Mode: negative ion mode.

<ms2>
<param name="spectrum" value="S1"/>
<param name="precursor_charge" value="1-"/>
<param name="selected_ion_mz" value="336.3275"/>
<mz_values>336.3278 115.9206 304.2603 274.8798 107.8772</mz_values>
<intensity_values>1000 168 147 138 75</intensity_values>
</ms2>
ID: Ion formula probably C22H42NO-. Observed at 22.5 min. Energy setting: 40.

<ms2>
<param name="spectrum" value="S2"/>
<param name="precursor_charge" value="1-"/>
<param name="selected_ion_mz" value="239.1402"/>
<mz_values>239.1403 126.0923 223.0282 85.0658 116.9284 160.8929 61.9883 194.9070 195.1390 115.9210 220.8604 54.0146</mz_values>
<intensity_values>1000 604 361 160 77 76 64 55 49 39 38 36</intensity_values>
<label>"C12H19N2O3- precursor" "C7H12NO-" "" "C5H9O-" "" "" "" "" "" "" "" ""</label>
</ms2>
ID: Ion formula probably C12H19N2O3-. Observed at 22.6 min. Energy setting: 40.

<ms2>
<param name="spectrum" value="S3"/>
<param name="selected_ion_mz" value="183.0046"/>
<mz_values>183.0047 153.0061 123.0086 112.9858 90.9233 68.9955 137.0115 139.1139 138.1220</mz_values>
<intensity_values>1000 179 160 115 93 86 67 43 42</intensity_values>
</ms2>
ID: Likely formula C6H4N2O5 ([M-H]-, ion C6H3N2O5-). The spectrum may be mixed. Observed at 22.6 min. Energy setting: 40.

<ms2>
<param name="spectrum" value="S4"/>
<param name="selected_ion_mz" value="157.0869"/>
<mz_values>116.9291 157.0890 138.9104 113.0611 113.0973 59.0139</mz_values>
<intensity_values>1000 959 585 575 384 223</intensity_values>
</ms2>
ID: Likely formula C8H14O3 ([M-H]-, ion C8H13O3-). The spectrum may be mixed. Observed at 22.6 min. Energy setting: 40.

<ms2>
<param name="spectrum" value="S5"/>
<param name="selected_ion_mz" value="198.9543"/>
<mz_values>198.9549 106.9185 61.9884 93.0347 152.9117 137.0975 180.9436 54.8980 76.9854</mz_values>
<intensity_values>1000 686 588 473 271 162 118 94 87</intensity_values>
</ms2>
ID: Neutral losses: C2H6O to 152.9117. No confident formula. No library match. The spectrum may be mixed. Observed at 22.6 min. Energy setting: 40.

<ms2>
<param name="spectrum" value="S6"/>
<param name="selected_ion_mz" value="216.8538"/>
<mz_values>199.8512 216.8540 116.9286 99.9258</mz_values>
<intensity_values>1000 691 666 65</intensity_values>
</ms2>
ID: Reads as inorganic or metal-containing ion. Observed at 22.6 min. Energy setting: 40.

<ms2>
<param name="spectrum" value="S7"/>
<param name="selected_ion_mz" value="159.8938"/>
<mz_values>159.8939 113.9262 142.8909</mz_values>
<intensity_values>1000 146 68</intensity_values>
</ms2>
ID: Reads as inorganic or metal-containing ion. Observed at 22.6 min. Energy setting: 40.

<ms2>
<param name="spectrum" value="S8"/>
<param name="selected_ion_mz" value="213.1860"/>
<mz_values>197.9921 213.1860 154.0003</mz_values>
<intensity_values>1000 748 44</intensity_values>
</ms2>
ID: Ion formula probably C13H25O2-. The spectrum may be mixed. Observed at 22.6 min. Energy setting: 40.

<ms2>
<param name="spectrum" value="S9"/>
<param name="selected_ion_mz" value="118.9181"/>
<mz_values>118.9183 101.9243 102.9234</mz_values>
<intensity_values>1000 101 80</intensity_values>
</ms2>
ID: Reads as inorganic or metal-containing ion. A better scan would help confirm this. Observed at 22.6 min. Energy setting: 40.

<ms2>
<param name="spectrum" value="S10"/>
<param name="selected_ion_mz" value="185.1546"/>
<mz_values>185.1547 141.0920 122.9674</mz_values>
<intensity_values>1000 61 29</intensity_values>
<label>"C11H21O2- precursor" "C8H13O2- loss of C3H8" ""</label>
</ms2>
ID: Likely formula C11H22O2 ([M-H]-, ion C11H21O2-). A better scan would help confirm this. Observed at 22.6 min. Energy setting: 40.

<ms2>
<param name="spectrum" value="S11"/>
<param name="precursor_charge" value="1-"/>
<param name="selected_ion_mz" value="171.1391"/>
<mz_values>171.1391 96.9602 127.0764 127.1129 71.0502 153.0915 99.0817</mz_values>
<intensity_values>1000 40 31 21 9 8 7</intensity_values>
<label>"C10H19O2- precursor" "" "C7H11O2- loss of C3H8" "C8H15O- loss of C2H4O" "C4H7O-" "" "C6H11O- loss of C4H8O"</label>
</ms2>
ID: Likely formula C10H20O2 ([M-H]-, ion C10H19O2-). Observed at 22.6 min. Energy setting: 40.

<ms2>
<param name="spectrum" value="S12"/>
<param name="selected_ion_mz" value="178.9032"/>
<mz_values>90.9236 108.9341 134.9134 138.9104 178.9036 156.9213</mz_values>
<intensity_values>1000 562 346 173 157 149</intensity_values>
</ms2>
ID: Reads as inorganic or metal-containing ion. Observed at 22.6 min. Energy setting: 40.

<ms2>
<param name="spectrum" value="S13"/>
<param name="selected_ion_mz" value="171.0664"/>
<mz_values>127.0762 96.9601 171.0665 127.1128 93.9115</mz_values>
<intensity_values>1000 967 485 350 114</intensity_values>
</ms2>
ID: Ion formula C8H11O4-; adduct and structure open. The spectrum may be mixed. Observed at 22.6 min. Energy setting: 40.

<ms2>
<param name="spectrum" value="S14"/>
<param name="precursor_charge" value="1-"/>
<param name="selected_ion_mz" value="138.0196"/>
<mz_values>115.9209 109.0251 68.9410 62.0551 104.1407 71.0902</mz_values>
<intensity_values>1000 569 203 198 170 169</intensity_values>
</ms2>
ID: Ion formula C6H4NO3-; adduct and structure open. A better scan would help confirm this. Much of the strong signal is not assigned to this ion. Observed at 22.7 min. Energy setting: 40.

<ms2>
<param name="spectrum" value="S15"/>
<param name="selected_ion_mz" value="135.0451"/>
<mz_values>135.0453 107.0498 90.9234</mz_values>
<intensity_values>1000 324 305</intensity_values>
<label>"C8H7O2- precursor" "C7H7O- loss of CO" ""</label>
</ms2>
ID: Likely formula C8H8O2 ([M-H]-, ion C8H7O2-). The spectrum may be mixed. Observed at 22.7 min. Energy setting: 40.
Structure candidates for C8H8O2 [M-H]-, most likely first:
2-Hydroxy-4-methylbenzaldehyde, Cc1ccc(C=O)c(O)c1: 0.07
2,6-Dimethylbenzoquinone, CC1=CC(=O)C=C(C)C1=O: 0.05
3-methylsalicylaldehyde, Cc1cccc(C=O)c1O: 0.05
2-Hydroxy-6-methylbenzaldehyde, Cc1cccc(O)c1C=O: 0.03
other: 0.80

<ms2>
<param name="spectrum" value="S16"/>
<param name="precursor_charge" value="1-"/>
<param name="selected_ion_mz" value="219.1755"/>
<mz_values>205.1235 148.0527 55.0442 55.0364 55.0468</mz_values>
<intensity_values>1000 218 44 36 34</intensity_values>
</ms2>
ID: Ion formula probably C15H23O-. Much of the strong signal is not assigned to this ion. Observed at 22.7 min. Energy setting: 40.

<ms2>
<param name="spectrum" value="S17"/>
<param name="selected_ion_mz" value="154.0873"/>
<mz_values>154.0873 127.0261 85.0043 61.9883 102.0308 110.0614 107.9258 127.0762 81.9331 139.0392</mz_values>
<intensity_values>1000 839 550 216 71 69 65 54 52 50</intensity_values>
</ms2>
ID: No confident formula. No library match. Observed at 22.7 min. Energy setting: 40.

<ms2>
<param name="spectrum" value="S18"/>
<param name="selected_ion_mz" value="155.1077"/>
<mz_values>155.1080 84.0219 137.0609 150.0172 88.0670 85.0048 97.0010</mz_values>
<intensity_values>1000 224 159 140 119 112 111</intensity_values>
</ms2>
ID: Ion formula probably C9H15O2-. Observed at 22.7 min. Energy setting: 40.

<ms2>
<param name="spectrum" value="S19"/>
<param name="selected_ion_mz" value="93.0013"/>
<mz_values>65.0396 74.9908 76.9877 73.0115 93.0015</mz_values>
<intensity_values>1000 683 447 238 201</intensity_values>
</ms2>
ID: Ion formula probably C2H5O2S-. Another ion of the same compound would help confirm this. The spectrum may be mixed. Observed at 22.7 min. Energy setting: 40.

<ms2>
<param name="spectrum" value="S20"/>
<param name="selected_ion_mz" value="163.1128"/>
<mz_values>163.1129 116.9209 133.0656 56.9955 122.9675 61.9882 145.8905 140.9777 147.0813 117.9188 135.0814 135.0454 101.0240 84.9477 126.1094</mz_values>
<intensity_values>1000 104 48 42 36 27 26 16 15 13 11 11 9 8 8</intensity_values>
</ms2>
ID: Ion formula C11H15O-; adduct and structure open. Observed at 22.7 min. Energy setting: 40.

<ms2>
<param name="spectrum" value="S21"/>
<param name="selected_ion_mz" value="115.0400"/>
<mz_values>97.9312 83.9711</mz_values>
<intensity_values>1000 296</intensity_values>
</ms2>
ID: Ion formula C5H7O3-; adduct and structure open. A better scan would help confirm this. The spectrum may be mixed. Observed at 22.7 min. Energy setting: 40.

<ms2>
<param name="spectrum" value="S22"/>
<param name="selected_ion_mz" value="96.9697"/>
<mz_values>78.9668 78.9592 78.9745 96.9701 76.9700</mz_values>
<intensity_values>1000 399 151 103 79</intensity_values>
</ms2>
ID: Reads as inorganic or metal-containing ion. Observed at 22.7 min. Energy setting: 40.

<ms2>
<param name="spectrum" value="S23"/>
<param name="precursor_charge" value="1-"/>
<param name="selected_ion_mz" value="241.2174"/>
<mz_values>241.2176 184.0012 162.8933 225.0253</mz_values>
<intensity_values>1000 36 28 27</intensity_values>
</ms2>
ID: Ion formula probably C15H29O2-. Observed at 22.7 min. Energy setting: 40.

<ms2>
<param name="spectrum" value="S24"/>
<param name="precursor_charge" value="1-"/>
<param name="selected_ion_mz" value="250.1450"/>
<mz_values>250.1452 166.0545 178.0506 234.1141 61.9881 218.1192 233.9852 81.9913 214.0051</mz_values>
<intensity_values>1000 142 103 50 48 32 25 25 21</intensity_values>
<label>"C14H20NO3- precursor" "" "C9H8NO3- loss of C5H12" "C13H16NO3- loss of CH4" "" "C13H16NO2- loss of CH4O" "" "" ""</label>
</ms2>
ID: Ion formula probably C14H20NO3-. Observed at 22.7 min. Energy setting: 40.

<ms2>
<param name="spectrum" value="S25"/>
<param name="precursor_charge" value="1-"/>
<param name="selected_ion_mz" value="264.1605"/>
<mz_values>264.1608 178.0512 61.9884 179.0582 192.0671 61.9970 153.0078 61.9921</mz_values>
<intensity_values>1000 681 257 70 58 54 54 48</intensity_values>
<label>"C15H22NO3- precursor" "C9H8NO3- loss of C6H14" "" "C9H9NO3-•" "C10H10NO3- loss of C5H12" "" "" ""</label>
</ms2>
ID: Ion formula probably C15H22NO3-. Observed at 22.7 min. Energy setting: 40.

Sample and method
Acquired on: Thermo Q Exactive HF-X Orbitrap
Study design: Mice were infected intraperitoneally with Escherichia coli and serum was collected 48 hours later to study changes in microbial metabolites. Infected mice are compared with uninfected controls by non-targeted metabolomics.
Run details: method: negative ion data-dependent MS/MS; run type: pooled QC; material: Blood (serum); chromatography: HILIC; SeQuant ZIC- pHILIC (150 x 2.1mm,5um)
Dataset: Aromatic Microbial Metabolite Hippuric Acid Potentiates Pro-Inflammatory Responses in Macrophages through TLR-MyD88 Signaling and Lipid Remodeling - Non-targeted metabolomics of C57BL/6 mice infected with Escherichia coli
